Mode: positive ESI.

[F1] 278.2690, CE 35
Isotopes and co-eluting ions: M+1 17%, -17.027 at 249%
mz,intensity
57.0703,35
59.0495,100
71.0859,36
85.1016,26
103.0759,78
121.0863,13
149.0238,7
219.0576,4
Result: [M+NH4]+ of C15H32O3; a weak lead is 1-[2-(2-methoxyethoxy)ethoxy]decane, CCCCCCCCCCOCCOCCOC or something close to it. (p = 0.52). It comes off at 9.3 min.
Fragment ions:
  57.0703 C4H9+
  59.0495 C3H7O+
  71.0859 C5H11+
  85.1016 C6H13+
  103.0759 C5H11O2+
  121.0863 C5H13O3+
Candidates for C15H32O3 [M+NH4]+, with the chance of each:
  1-[2-(2-methoxyethoxy)ethoxy]decane, CCCCCCCCCCOCCOCCOC: 0.52
  2-(1-decoxypropan-2-yloxy)ethanol, CCCCCCCCCCOCC(C)OCCO: 0.04
  something else: 0.44

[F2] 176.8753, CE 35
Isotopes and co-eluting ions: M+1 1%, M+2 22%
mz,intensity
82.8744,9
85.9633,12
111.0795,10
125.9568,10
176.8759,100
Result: Reads as inorganic or metal-containing ion. (p = 0.65). It comes off at 9.3 min.

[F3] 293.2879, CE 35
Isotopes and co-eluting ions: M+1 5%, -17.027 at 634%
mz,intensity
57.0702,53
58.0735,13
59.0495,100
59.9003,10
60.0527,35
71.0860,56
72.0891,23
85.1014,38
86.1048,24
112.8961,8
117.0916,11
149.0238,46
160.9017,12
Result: Ion C16H38NO3+, likely [M+NH4]+ of C16H34O3; structure open. The selected precursor is its M+1 isotope peak. (p = 0.89). It comes off at 9.3 min.

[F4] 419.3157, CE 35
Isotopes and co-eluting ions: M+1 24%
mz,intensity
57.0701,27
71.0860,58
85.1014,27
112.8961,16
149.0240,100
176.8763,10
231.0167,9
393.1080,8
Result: Ranked ion formulas (unconfirmed): C26H43O4+, score 0.89. If C26H43O4+: peaks explained: 149.0240 C8H5O3+, 85.1014 C6H13+, 71.0860 C5H11+, 57.0701 C4H9+. It comes off at 9.3 min.

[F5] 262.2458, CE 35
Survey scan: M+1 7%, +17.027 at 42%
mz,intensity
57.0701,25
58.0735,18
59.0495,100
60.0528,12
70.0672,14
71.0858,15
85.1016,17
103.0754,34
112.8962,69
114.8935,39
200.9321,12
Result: Ion C15H33O3+, likely [M+H]+ of C15H32O3; structure open. The selected precursor is its M+1 isotope peak. (p = 0.90). It comes off at 9.3 min.

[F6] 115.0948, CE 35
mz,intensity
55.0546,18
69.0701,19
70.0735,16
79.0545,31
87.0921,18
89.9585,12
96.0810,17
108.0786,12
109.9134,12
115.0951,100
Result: [M+H]+ of C6H11NO; best candidate, uncertain: Caprolactam, OC1=NCCCCC1. The selected precursor is its M+1 isotope peak. (p = 0.68) The spectrum may be mixed. It comes off at 9.3 min.

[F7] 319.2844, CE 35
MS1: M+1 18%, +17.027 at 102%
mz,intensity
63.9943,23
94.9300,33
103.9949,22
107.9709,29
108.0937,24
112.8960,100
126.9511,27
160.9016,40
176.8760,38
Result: Best ion formula, uncertain: C18H39O4+. This ion alone may not settle the call. Some main peaks are unassigned, so the spectrum may be mixed. It comes off at 9.3 min.

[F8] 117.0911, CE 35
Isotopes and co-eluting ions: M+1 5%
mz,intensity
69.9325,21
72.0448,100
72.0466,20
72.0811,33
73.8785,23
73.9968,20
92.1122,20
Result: Ion C6H13O2+, likely [M+H]+ of C6H12O2; structure open. Some main peaks are unassigned, so the spectrum may be mixed. It comes off at 9.3 min.

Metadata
Source: Vibrio cholerae
Acquired on: Thermo Fusion Orbitrap
Study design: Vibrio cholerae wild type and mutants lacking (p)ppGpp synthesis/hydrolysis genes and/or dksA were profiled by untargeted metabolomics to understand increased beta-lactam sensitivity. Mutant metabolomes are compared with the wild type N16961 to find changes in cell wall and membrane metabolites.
Material: bacterial cells
Method: hilic pos
Strain: N16961 background
Sample: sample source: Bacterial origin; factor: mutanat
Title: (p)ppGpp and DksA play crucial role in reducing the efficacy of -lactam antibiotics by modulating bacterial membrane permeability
